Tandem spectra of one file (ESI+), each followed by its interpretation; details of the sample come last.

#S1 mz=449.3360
+++ (20-100%) at m/z 95.085 [C7H11+],97.101 [C7H13+],106.904,109.076 [C6H9N2+],109.101 [C8H13+],111.116 [C8H15+],123.117 [C9H15+],125.130,128.953,137.132 [C10H17+],177.166,207.860,232.987,289.094,328.834,351.251 [C21H35O4+],356.816,393.287,412.806,413.678,427.785,431.435.
-> Tentative composition C26H45N2O4+. Retention 42.0 min.

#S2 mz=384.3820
+++ (20-100%) at m/z 103.075 [C5H11O2+],323.330 [C22H43O+],366.372 [C24H48NO+],384.384 [precursor].
++ (5-20%) at m/z 119.070,163.133,324.362 [C22H46N+],338.337,356.352 [C22H46NO2+].
+ (0-5%) at m/z 106.904,128.953,144.062,164.920,175.127,272.289,298.311.
-> Tentative composition C24H50NO2+. Retention 42.2 min.
Ranked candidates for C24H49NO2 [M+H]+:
  NAE 22:0, CCCCCCCCCCCCCCCCCCCCCC(=O)NCCO (15%)
  not listed (85%)

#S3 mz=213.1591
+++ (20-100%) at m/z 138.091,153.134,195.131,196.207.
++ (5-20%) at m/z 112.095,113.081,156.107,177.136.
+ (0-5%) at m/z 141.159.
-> Tentative composition C11H21N2O2+. Much of the strong signal is not assigned to this ion. Retention 41.4 min.

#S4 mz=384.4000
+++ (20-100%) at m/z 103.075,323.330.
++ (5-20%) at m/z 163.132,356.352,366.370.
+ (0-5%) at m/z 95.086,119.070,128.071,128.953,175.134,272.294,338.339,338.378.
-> Fragments with one fitting formula: 163.132 C8H19O3+, 103.075 C5H11O2+. No confident formula. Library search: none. Retention 41.1 min.

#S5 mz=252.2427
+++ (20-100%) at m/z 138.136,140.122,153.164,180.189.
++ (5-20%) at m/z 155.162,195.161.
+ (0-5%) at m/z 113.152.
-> The ion is C15H30N3+. A better scan would help confirm this. Much of the strong signal is not assigned to this ion. Retention 41.6 min.

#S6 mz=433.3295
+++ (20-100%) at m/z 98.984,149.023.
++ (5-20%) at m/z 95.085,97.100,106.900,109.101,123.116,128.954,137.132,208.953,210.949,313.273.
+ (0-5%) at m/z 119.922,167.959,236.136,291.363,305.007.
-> Tentative composition C27H45O4+. Retention 43.2 min.

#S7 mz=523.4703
+++ (20-100%) at m/z 95.085 [C7H11+],108.044,109.101 [C8H13+],123.116 [C9H15+],523.472 [precursor].
++ (5-20%) at m/z 97.101 [C7H13+],111.117 [C8H15+],137.132 [C10H17+],151.147 [C11H19+],211.205 [C14H27O+],239.236 [C16H31O+].
+ (0-5%) at m/z 105.117,106.939,123.042,125.133 [C9H17+],128.954,140.143,154.921,164.920,193.193,319.025,422.342.
-> Tentative composition C33H63O4+. Retention 44.5 min.

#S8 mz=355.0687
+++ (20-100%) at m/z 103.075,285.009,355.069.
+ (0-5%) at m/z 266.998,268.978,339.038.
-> Likely siloxane background ion. Retention 43.0 min.

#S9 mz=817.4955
+++ (20-100%) at m/z 120.966,337.273 [C21H37O3+],359.255 [C21H36NaO3+],361.272 [C23H37O3+],383.254,457.231 [C21H39NaO7P+],481.231 [C23H39NaO7P+].
++ (5-20%) at m/z 195.002 [C3H9NaO6P+],283.018 [C6H13NaO9P+],817.485.
+ (0-5%) at m/z 95.085 [C7H11+],109.101,119.085,133.101,184.072,245.225,339.289 [C21H39O3+],401.267,439.221,459.251,463.219,479.214.
-> Tentative composition C44H75NaO10P+. Retention 43.3 min.

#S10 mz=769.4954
+++ (20-100%) at m/z 120.966,311.257 [C19H35O3+],339.288 [C21H39O3+],431.216 [C19H37NaO7P+],459.246 [C21H41NaO7P+].
++ (5-20%) at m/z 195.002 [C3H9NaO6P+],333.239 [C19H34NaO3+],361.270 [C21H38NaO3+].
+ (0-5%) at m/z 121.101,135.117,184.073,413.207.
-> Tentative composition C40H75NaO10P+. Likely class: Glycerophospholipids. Retention 44.7 min.

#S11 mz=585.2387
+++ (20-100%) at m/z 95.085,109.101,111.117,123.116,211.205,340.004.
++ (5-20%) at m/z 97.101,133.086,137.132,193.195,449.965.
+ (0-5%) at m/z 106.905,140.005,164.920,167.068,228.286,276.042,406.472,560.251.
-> Fragments with one fitting formula: 137.132 C10H17+, 133.086 C6H13O3+, 123.116 C9H15+, 111.117 C8H15+, 109.101 C8H13+, 97.101 C7H13+, 95.085 C7H11+. No confident formula. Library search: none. Retention 41.8 min.

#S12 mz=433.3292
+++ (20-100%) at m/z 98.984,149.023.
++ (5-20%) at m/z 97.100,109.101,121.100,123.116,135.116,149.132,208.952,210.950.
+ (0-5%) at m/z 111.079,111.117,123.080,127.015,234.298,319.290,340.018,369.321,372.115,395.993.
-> Tentative composition C27H45O4+. Retention 44.3 min.

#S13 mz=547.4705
+++ (20-100%) at m/z 95.085 [C7H11+],97.101 [C7H13+],109.101 [C8H13+],121.101 [C9H13+],123.116 [C9H15+],135.116 [C10H15+],237.220 [C16H29O+],308.196,309.198,547.472 [precursor].
++ (5-20%) at m/z 93.070 [C7H9+],97.064 [C6H9O+],107.085 [C8H11+],111.080 [C7H11O+],111.116 [C8H15+],128.953,133.086,137.132 [C10H17+],149.132 [C11H17+],163.147 [C12H19+],191.179 [C14H23+],219.210 [C16H27+].
-> Ion C35H63O4+, likely [M+H-H2O]+ of C35H64O5; structure open. Likely class: Glycerolipids. Retention 42.2 min.

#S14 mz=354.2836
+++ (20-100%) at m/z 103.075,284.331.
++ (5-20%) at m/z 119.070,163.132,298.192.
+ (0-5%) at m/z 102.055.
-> Fragments with one fitting formula: 163.132 C8H19O3+, 119.070 C5H11O3+, 103.075 C5H11O2+. No confident formula. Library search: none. Retention 41.9 min.

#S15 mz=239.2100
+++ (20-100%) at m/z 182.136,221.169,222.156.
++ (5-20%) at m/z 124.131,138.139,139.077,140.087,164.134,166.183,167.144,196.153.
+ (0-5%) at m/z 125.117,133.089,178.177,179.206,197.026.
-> The ion is C14H27N2O+. A better scan would help confirm this. Much of the strong signal is not assigned to this ion. Retention 41.8 min.

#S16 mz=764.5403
+++ (20-100%) at m/z 184.073 [C5H15NO4P+].
++ (5-20%) at m/z 109.057,185.076,186.077,227.217,340.689,403.903,437.205,480.220,588.589,598.644,623.493,695.392,750.768.
-> Probably PS 34:0, C40H78NO10P, as [M+H]+. A better scan would help confirm this. Retention 44.7 min.

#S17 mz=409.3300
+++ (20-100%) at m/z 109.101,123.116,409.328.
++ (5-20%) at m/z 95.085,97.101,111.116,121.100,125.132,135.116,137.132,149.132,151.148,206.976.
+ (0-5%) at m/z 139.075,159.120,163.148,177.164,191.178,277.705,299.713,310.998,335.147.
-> Ranked ion formulas (unconfirmed): C25H45O4+, score 0.87. If C25H45O4+: peaks explained: 191.178 C14H23+, 177.164 C13H21+, 163.148 C12H19+, 151.148 C11H19+, 149.132 C11H17+, 139.075 C8H11O2+, 137.132 C10H17+, 135.116 C10H15+, 125.132 C9H17+, 123.116 C9H15+, 121.100 C9H13+, 111.116 C8H15+, 109.101 C8H13+, 97.101 C7H13+, 95.085 C7H11+. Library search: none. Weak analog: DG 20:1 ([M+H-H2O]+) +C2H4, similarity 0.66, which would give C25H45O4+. Retention 41.3 min.

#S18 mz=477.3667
+++ (20-100%) at m/z 109.101 [C8H13+],128.953,140.143 [C9H18N+],164.920,357.145.
++ (5-20%) at m/z 111.116 [C8H15+],137.058,137.133 [C10H17+],139.056,151.148 [C11H19+],193.085 [C11H13O3+],206.977,243.092,459.418.
-> Tentative composition C28H49N2O4+. A better scan would help confirm this. Retention 42.9 min.
Ranked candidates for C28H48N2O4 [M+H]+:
  CCN(CC(O)COc1ccc(OCC(O)CN(CC)C2CCCCC2)cc1)C1CCCCC1 (10%)
  not listed (90%)

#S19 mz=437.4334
+++ (20-100%) at m/z 95.085 [C7H11+],97.101 [C7H13+],109.101 [C8H13+],111.117 [C8H15+],123.116 [C9H15+],125.132 [C9H17+],137.132 [C10H17+],151.148 [C11H19+],381.290.
++ (5-20%) at m/z 121.101 [C9H13+],127.111 [C8H15O+],135.117 [C10H15+],139.148 [C10H19+],149.132 [C11H17+],165.163 [C12H21+],177.163 [C13H21+],179.179 [C13H23+],191.179 [C14H23+],193.195 [C14H25+].
+ (0-5%) at m/z 98.984,233.227 [C17H29+],419.388.
-> Ion C29H57O2+, likely [M+H]+ of C29H56O2; structure open. Retention 42.2 min.

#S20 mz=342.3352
+++ (20-100%) at m/z 180.894,282.315 [C19H40N+],296.330 [C20H42N+],324.360.
++ (5-20%) at m/z 90.055 [C3H8NO2+],106.902,128.952,180.148,256.262 [C16H34NO+].
-> Likely CCCCCCCCCCCCCCCNC(C(=O)O)C(C)CC or a close isomer (C21H43NO2, [M+H]+). Likely class: Carboxylic acids and derivatives. Retention 42.3 min.
Ranked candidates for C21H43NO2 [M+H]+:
  CCCCCCCCCCCCCCCNC(CC(C)C)C(=O)O (22%)
  CCCCCCCCCCCCCCCNC(C(=O)O)C(C)CC (17%)
  not listed (61%)

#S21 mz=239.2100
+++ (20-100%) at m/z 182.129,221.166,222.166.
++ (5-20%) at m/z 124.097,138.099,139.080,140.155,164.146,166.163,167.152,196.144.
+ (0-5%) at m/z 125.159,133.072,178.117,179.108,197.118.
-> The ion is C14H27N2O+. A better scan would help confirm this. Much of the strong signal is not assigned to this ion. Retention 44.0 min.

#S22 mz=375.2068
+++ (20-100%) at m/z 263.083 [C14H16O3P+],319.145 [C18H24O3P+],375.207 [precursor].
-> Tentative composition C22H32O3P+. Likely class: Benzene and substituted derivatives. Retention 42.9 min.
Ranked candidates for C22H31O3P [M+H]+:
  bis(2-tert-butyl-4-methylphenyl) hydrogen phosphite, Cc1ccc(OP(O)Oc2ccc(C)cc2C(C)(C)C)c(C(C)(C)C)c1 (7%)
  bis(4-tert-butyl-2-methylphenyl) hydrogen phosphite, Cc1cc(C(C)(C)C)ccc1OP(O)Oc1ccc(C(C)(C)C)cc1C (5%)
  not listed (88%)

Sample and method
Species: Homo sapiens
MS platform: LTQ Orbitrap Velos
Sample metadata: treatment: mock infection; extract: MPLEx chloroform/methanol, organic phase; time: 48 h; material: primary human airway epithelial cells; method: lipidomics, positive mode, LTQ Orbitrap Velos, HSS T3 column
Project: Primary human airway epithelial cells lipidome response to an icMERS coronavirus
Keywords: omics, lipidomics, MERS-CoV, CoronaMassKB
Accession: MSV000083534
